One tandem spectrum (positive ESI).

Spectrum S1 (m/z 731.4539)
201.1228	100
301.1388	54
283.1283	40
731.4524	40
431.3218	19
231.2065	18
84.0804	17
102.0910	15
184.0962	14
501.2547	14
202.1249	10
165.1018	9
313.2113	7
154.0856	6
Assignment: Small ions: 84.0804 C5H10N+. Observed at 497 s.

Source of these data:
Organism or sample type: Pleionea
MS platform: impact II
Extract: Lyophilized
Medium: agar
Strain: CnH1-48
Title: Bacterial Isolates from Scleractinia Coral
